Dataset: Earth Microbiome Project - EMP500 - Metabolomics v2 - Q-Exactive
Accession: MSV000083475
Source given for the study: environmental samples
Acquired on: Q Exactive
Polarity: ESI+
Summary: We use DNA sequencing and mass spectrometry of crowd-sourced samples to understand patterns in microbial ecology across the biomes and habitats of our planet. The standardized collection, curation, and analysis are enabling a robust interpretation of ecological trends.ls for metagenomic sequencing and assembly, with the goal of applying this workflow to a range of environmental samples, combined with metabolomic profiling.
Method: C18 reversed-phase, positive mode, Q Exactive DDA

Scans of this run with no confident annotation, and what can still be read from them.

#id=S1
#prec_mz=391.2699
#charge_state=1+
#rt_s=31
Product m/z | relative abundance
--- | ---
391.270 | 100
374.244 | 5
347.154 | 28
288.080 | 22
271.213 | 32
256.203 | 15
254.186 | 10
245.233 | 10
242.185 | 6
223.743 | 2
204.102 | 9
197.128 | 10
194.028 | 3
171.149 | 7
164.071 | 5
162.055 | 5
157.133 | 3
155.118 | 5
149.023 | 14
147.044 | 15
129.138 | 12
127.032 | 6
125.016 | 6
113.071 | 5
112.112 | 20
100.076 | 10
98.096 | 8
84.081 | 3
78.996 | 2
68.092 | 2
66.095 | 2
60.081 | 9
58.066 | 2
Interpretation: Best ion formula, uncertain: C21H35N4O3+.
Peaks:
  58.066 C3H8N+
  60.081 C3H10N+
  84.081 C5H10N+
  98.096 C6H12N+
  100.076 C5H10NO+
  112.112 C7H14N+
  113.071 C5H9N2O+
  129.138 C7H17N2+
  147.044 C9H7O2+
  149.023 C8H5O3+
  155.118 C8H15N2O+
  157.133 C8H17N2O+
  162.055 C9H8NO2+
  164.071 C9H10NO2+
  171.149 C9H19N2O+
  197.128 C10H17N2O2+ (loss of C11H18N2O)
  204.102 C12H14NO2+ (loss of C9H21N3O)
  245.233 C12H29N4O+ (loss of C9H6O2)
  254.186 C13H24N3O2+ (loss of C8H11NO)
  256.203 C13H26N3O2+ (loss of C8H9NO)
  271.213 C13H27N4O2+ (loss of C8H8O)
  374.244 C21H32N3O3+ (loss of NH3)
  391.270 precursor

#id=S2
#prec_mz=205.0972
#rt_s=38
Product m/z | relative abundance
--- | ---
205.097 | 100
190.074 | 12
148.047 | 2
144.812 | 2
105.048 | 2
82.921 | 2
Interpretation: C11H13N2O2+; most likely C11H12N2O2 as [M+H]+. No structure assigned.
Peaks:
  190.074 C10H10N2O2+•
  205.097 precursor

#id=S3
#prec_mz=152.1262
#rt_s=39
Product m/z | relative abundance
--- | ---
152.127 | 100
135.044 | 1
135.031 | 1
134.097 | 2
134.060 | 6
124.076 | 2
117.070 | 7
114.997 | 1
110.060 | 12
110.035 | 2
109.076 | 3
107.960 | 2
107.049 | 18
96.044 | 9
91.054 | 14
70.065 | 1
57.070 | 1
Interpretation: Best ion formula, uncertain: C9H15N2+. What was isolated is the M+1 isotope of that ion.

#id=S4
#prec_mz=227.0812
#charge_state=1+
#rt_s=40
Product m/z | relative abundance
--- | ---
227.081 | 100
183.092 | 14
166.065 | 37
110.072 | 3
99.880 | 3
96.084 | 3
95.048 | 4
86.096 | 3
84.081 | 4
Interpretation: C13H11N2O2+; most likely C13H10N2O2 as [M+H]+. No structure assigned.
Peaks:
  95.048 C6H7O+ (loss of C7H4N2O)
  166.065 C12H8N+ (loss of CH3NO2)
  183.092 C12H11N2+ (loss of CO2)
  227.081 precursor

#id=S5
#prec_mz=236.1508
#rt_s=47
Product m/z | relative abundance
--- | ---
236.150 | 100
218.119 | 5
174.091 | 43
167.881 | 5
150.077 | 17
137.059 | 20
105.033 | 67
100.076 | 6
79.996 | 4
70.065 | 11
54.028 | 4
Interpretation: Tentative formulas, best first: C11H18N5O+ (score 0.61, explains 66%). Assuming C11H18N5O+: peaks explained: 150.077 C6H8N5+, 105.033 C7H5O+, 100.076 C5H10NO+, 70.065 C4H8N+.

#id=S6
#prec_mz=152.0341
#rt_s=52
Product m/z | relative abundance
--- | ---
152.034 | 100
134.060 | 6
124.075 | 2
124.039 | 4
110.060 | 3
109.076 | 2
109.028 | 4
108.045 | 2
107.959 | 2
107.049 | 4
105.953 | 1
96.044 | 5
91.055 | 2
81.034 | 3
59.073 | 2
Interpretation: Best ion formula, uncertain: C7H6NO3+.

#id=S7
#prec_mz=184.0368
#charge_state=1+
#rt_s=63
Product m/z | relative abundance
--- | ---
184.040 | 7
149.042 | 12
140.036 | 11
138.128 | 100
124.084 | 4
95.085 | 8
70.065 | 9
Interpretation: The ion is C9H7NNaO2+. This ion alone may not settle the call. Some main peaks are unassigned, so the spectrum may be mixed.

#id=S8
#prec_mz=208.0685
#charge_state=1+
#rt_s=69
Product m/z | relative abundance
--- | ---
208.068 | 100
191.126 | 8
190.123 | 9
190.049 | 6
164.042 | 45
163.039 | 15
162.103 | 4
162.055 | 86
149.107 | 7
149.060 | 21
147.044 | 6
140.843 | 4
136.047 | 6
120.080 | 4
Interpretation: The ion is C11H11O4+. What was isolated is the M+1 isotope of that ion.

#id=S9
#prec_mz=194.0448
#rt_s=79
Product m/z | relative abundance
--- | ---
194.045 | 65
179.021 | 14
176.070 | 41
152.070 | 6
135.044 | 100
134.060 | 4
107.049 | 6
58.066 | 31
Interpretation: Best ion formula, uncertain: C9H8NO4+.
Ranked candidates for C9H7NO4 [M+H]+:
  9% 6-(isocyanatomethyl)-1,3-benzodioxol-4-ol, O=C=NCc1cc(O)c2c(c1)OCO2
  6% 5-hydroxy-7-nitroso-2,3-dihydrochromen-4-one, O=Nc1cc(O)c2c(c1)OCCC2=O
  4% 6-methoxy-2-nitroso-1-benzofuran-3-ol, COc1ccc2c(O)c(N=O)oc2c1
  81% something else
Peaks:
  107.049 C7H7O+ (loss of C2HNO3)
  135.044 C8H7O2+ (loss of CHNO2)
  179.021 C8H5NO4+•
  194.045 precursor

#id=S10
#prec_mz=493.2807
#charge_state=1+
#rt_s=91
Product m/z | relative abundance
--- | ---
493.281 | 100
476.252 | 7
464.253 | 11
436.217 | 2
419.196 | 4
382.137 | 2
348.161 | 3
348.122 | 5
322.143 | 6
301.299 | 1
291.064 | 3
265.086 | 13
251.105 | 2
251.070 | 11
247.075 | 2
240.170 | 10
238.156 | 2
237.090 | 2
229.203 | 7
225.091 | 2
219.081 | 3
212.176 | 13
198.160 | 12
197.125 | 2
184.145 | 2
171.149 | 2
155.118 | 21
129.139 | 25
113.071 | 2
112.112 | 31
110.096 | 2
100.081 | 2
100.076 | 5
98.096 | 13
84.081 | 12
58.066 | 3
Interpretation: [M+H]+ of C28H36N4O4; a weak lead is O=C1C2c3cc(ccc3OC2c2ccc(O)cc2)C2CC(O)=NCCCN1CCCCNCCCN2 or something close to it. Class: 2-arylbenzofuran flavonoids.
Ranked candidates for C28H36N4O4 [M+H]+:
  42% O=C1C2c3cc(ccc3OC2c2ccc(O)cc2)C2CC(O)=NCCCN1CCCCNCCCN2
  13% O=C1CC2NCCCNCCCCN(CCCN1)C(=O)C1c3c(cccc32)OC1c1ccc(O)cc1
  6% O=C1CC2NCCCNCCCCN(CCCN1)C(=O)C=Cc1ccc(O)c(c1)Oc1ccc2cc1
  39% something else
Peaks:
  58.066 C3H8N+
  84.081 C5H10N+
  98.096 C6H12N+
  100.076 C5H10NO+
  110.096 C7H12N+
  112.112 C7H14N+
  113.071 C5H9N2O+
  129.139 C7H17N2+
  155.118 C8H15N2O+
  171.149 C9H19N2O+
  184.145 C9H18N3O+
  197.125 C5H17N4O4+
  198.160 C10H20N3O+
  212.176 C11H22N3O+
  219.081 C16H11O+
  225.091 C15H13O2+
  229.203 C11H25N4O+
  237.090 C16H13O2+
  238.156 C12H20N3O2+
  240.170 C12H22N3O2+
  247.075 C17H11O2+
  251.070 C16H11O3+
  265.086 C17H13O3+
  291.064 C18H11O4+
  322.143 C20H20NO3+ (loss of C8H17N3O)
  348.122 C21H18NO4+ (loss of C7H19N3)
  348.161 C25H20N2+•
  419.196 C25H27N2O4+ (loss of C3H10N2)
  464.253 C27H34N3O4+ (loss of CH3N)
  493.281 precursor

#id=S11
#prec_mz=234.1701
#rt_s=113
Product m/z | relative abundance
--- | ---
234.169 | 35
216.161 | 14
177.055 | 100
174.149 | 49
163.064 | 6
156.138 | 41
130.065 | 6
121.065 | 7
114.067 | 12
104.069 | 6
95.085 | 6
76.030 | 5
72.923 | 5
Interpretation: The ion is C11H24NO4+. This scan alone may not settle the call.

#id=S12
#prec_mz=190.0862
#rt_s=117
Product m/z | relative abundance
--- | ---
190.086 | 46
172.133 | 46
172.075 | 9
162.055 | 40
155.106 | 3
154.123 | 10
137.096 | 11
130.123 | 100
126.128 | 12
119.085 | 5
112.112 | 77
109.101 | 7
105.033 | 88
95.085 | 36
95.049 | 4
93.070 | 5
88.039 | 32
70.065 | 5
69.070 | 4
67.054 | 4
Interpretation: C11H12NO2+; most likely C11H11NO2 as [M+H]+. No structure assigned.

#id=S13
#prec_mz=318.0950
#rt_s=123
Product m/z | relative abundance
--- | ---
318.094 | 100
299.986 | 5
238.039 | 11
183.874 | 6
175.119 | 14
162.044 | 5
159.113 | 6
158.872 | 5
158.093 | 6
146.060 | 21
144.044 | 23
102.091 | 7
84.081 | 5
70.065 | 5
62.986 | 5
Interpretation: By mass alone: 159.113 C7H15N2O2+, 158.093 C6H12N3O2+, 102.091 C5H12NO+, 84.081 C5H10N+, 70.065 C4H8N+.

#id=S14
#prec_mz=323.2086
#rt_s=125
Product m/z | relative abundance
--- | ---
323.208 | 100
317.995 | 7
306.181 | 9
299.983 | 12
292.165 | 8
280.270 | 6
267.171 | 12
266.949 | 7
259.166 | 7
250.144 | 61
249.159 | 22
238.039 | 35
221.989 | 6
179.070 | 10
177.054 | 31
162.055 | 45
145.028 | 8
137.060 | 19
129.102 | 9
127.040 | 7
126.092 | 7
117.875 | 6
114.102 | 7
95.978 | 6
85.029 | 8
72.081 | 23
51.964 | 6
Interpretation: Losses from the precursor: CH5N to 292.165. By mass alone: 129.102 C6H13N2O+, 126.092 C7H12NO+, 114.102 C5H12N3+, 85.029 C4H5O2+, 72.081 C4H10N+.

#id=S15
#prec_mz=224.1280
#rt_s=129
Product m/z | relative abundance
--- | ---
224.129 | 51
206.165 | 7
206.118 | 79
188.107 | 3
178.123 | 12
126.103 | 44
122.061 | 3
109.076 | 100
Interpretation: The ion is C12H18NO3+. This scan alone may not settle the call.

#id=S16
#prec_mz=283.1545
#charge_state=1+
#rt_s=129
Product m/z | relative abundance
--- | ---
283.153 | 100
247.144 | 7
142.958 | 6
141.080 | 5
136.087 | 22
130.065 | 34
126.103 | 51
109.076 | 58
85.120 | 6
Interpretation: Tentative formulas, best first: C16H19N4O+ (score 0.16, explains 72%). By mass alone: 136.087 C7H10N3+, 130.065 C9H8N+, 126.103 C6H12N3+, 109.076 C6H9N2+.
